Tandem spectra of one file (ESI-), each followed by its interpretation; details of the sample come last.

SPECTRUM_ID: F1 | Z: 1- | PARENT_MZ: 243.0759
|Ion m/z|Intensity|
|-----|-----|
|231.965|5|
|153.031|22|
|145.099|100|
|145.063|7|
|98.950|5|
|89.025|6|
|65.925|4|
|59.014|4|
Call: Neutral losses: H3PO4 to 145.099. Tentative formulas, best first: C6H16N2O6P-, score 0.81. Top candidate: [M-H]- of C6H17N2O6P. If C6H16N2O6P-: fragment formulas: 153.031 C6H5N2O3-, 145.099 C6H13N2O2-, 145.063 C5H9N2O3-, 89.025 C3H5O3-. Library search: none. RT = 1.4 min Collision energy 40.

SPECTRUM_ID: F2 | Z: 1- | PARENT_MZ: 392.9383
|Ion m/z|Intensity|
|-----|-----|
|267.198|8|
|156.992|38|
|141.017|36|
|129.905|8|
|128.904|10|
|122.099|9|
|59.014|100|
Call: Likely salt cluster ion: C6H13O11PNaK2-. RT = 1.4 min Collision energy 40.

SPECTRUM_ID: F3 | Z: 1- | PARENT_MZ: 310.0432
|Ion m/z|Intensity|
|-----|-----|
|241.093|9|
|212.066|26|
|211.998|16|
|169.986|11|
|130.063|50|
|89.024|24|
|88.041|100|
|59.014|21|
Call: Neutral losses: H3PO4 to 212.066. Formula: undetermined. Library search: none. RT = 1.4 min Collision energy 40.

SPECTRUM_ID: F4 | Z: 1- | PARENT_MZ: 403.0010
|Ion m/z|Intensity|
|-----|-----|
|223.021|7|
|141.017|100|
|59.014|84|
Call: Likely salt cluster ion: C8H15O12PNa3-. RT = 1.4 min Collision energy 40.

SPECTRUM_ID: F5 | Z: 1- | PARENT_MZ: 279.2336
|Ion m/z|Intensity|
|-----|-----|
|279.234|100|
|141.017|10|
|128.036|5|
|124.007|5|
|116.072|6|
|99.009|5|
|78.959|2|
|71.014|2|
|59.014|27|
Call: Ion formula probably C18H31O2-. RT = 1.4 min Collision energy 40.

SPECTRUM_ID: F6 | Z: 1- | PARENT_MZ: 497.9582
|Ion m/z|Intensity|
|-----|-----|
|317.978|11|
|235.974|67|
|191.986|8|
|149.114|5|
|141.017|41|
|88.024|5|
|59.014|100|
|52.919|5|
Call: Likely salt cluster ion: C10H17NO12PNa2K2-. RT = 1.4 min Collision energy 40.

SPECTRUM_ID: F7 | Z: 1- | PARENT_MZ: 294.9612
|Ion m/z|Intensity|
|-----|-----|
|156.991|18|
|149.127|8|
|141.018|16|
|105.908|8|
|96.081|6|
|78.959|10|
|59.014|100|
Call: Likely salt cluster ion: C4H10O9PNaK-. RT = 1.4 min Collision energy 40.

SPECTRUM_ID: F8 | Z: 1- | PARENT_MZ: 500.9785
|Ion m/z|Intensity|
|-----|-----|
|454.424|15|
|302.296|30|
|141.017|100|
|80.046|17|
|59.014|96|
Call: Likely salt cluster ion: C10H18O14PNa3K-. RT = 1.4 min Collision energy 40.

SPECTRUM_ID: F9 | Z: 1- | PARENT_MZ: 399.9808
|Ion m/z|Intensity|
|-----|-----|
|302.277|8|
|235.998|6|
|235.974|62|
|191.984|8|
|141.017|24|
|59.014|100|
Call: Likely salt cluster ion: C8H14NO10PNa2K-. RT = 1.4 min Collision energy 40.

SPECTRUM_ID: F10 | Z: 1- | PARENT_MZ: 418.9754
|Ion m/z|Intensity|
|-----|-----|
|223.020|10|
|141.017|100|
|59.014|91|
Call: Likely salt cluster ion: C10H15O10Na2K2-. RT = 1.4 min Collision energy 40.

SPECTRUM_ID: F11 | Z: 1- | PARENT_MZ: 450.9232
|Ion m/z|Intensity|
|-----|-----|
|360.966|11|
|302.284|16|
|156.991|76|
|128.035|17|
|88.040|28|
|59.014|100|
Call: Formula: undetermined. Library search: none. RT = 1.4 min Collision energy 40.

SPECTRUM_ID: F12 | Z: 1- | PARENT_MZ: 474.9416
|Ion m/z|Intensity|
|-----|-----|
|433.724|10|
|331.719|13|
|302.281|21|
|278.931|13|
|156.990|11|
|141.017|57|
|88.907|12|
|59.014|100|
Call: Likely salt cluster ion: C8H16O13PNa2K2-. RT = 1.4 min Collision energy 40.

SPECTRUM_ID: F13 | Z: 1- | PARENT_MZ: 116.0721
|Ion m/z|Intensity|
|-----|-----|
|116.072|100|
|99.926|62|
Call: Ion formula probably C5H10NO2-. RT = 1.4 min Collision energy 40.

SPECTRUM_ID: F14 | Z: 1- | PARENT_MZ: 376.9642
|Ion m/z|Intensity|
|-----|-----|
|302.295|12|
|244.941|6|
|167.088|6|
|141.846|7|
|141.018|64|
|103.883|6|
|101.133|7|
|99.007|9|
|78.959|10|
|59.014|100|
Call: Likely salt cluster ion: C8H13O9Na2K2-. RT = 1.4 min Collision energy 40.

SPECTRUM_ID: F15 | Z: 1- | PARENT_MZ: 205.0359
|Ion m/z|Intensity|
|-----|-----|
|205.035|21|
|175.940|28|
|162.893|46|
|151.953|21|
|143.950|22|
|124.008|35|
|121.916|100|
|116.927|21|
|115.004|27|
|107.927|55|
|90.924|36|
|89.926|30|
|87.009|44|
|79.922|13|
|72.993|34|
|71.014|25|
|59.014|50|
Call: Neutral losses: C5H8O4 to 72.993. Fragment formulas: 115.004 C4H3O4-, 87.009 C3H3O3-, 72.993 C2HO3-, 71.014 C3H3O2-, 59.014 C2H3O2-. Ion formula probably C7H9O7-. Much of the strong signal is not assigned to this ion. RT = 1.4 min Collision energy 40.

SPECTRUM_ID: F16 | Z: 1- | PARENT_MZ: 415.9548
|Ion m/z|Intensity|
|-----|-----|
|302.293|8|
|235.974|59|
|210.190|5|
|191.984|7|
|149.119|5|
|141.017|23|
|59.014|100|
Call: Likely salt cluster ion: C8H14NO10PNaK2-. RT = 1.4 min Collision energy 40.

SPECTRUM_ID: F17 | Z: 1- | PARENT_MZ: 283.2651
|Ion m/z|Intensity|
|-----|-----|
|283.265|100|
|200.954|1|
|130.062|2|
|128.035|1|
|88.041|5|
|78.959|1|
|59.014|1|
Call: Composition C18H35O2-; not identified further. RT = 1.4 min Collision energy 40.

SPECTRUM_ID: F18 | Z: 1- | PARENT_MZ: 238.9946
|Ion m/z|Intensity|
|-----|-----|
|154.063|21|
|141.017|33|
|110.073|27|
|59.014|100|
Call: Neutral losses: H3PO4 to 141.017. Likely salt cluster ion: C4H9O8PNa-. RT = 1.4 min Collision energy 40.

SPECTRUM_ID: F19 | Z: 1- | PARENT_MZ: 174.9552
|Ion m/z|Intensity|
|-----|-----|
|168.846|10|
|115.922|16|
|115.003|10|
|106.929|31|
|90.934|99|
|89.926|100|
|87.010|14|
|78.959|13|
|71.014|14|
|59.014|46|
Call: Reads as inorganic or metal-containing ion. RT = 1.4 min Collision energy 40.

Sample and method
Mass spectrometer: Thermo Q Exactive HF hybrid Orbitrap
Run type: pooled QC
Run details: material: Brain cortex; chromatography: Reversed phase; Thermo Hypersil GOLD aQ (100 x 2.1mm,1.9um)
Study: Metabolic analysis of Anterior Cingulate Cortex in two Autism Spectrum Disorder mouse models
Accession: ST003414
